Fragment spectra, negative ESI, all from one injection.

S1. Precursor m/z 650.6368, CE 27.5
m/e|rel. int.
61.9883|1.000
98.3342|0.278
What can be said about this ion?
Ion formula probably C42H82NO3-. What was isolated is the M+2 isotope of that ion.

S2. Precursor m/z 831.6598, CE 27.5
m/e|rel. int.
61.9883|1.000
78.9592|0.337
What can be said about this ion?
Ion formula probably C46H92N2O8P-. Another ion of the same compound would help confirm this.
Assigned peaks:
- m/z 78.9592 O3P-

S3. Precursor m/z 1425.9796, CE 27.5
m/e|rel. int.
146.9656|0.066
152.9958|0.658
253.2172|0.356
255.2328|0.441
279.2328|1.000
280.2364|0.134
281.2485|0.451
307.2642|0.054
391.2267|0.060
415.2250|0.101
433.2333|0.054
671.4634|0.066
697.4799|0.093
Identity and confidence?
Ion formula probably C79H143O17P2-. Likely class: Glycerophospholipids.
Assigned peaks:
- m/z 253.2172 C16H29O2-
- m/z 279.2328 C18H31O2-
- m/z 281.2485 C18H33O2-
- m/z 307.2642 C20H35O2-
- m/z 391.2267 C26H31O3-
- m/z 415.2250 C21H36O6P-

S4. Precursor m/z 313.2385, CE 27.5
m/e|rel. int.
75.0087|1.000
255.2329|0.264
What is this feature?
The ion is C18H33O4-.
Assigned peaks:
- m/z 75.0087 C2H3O3-

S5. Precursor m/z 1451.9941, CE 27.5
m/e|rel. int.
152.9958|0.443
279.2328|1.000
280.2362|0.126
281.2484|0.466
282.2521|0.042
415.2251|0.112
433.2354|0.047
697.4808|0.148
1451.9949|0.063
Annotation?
Ion formula probably C81H145O17P2-.
Assigned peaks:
- m/z 279.2328 C18H31O2-
- m/z 281.2484 C18H33O2-
- m/z 415.2251 C21H36O6P-
- m/z 433.2354 C21H38O7P-
- m/z 1451.9949 C81H145O17P2- precursor

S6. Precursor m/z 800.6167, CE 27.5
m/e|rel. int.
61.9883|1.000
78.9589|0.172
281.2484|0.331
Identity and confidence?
Ion formula probably C45H87NO8P-.
Assigned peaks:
- m/z 78.9589 O3P-
- m/z 281.2484 C18H33O2-

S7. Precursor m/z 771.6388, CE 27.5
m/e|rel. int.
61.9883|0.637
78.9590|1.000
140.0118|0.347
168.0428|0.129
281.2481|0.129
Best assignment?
Ion formula probably C44H88N2O6P-. Likely class: Organic phosphoric acids and derivatives.
Assigned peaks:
- m/z 78.9590 O3P-
- m/z 140.0118 C2H7NO4P-
- m/z 168.0428 C4H11NO4P-
- m/z 281.2481 C18H33O2-

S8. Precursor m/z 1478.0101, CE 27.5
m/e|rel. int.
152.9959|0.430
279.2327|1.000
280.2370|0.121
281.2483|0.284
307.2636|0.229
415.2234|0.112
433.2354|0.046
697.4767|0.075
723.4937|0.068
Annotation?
Ion formula probably C83H147O17P2-.
Assigned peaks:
- m/z 279.2327 C18H31O2-
- m/z 281.2483 C18H33O2-
- m/z 307.2636 C20H35O2-
- m/z 433.2354 C21H38O7P-

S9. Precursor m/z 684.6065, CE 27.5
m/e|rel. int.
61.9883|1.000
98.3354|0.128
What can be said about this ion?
The ion is C42H83ClNO3-. Another ion of the same compound would help confirm this.

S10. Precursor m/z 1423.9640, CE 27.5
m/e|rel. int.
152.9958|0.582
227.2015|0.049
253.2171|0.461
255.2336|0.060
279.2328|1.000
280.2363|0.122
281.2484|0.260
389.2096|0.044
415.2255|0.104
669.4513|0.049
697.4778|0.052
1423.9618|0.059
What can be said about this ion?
Ion formula probably C79H141O17P2-.
Assigned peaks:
- m/z 227.2015 C14H27O2-
- m/z 253.2171 C16H29O2-
- m/z 279.2328 C18H31O2-
- m/z 281.2484 C18H33O2-
- m/z 389.2096 C19H34O6P-
- m/z 415.2255 C21H36O6P-
- m/z 1423.9618 C79H141O17P2- precursor

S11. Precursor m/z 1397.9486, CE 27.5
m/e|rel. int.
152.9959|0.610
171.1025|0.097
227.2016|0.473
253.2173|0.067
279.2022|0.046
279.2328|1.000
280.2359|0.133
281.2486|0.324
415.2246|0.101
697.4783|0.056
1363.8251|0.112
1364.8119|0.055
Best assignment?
A weak lead: CL 68:5, C77H140O17P2, [M-H]-.
Assigned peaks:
- m/z 171.1025 C9H15O3-
- m/z 227.2016 C14H27O2-
- m/z 253.2173 C16H29O2-
- m/z 279.2328 C18H31O2-
- m/z 281.2486 C18H33O2-
- m/z 415.2246 C21H36O6P-

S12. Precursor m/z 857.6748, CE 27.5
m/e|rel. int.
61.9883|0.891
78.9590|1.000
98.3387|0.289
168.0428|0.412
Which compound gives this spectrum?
Ion formula probably C48H94N2O8P-.
Assigned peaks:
- m/z 78.9590 O3P-
- m/z 168.0428 C4H11NO4P-

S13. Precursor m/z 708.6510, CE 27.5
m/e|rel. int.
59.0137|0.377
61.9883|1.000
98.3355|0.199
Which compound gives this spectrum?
The ion is C44H86NO5-. Likely class: Sphingolipids. Another ion of the same compound would help confirm this.
Assigned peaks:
- m/z 59.0137 C2H3O2-

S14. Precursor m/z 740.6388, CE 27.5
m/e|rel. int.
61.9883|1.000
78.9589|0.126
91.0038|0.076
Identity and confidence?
Ion formula probably C44H86NO7-. Another ion of the same compound would help confirm this.
Assigned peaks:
- m/z 91.0038 C2H3O4-

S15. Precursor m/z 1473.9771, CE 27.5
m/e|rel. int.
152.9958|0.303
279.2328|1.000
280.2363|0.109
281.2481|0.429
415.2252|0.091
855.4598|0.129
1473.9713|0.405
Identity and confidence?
Ion formula probably C83H143O17P2-.
Assigned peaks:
- m/z 279.2328 C18H31O2-
- m/z 281.2481 C18H33O2-
- m/z 415.2252 C21H36O6P-
- m/z 1473.9713 C83H143O17P2- precursor

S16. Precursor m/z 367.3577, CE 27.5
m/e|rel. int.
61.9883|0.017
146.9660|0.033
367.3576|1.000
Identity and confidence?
Ion formula probably C24H47O2-. May be an in-source fragment.
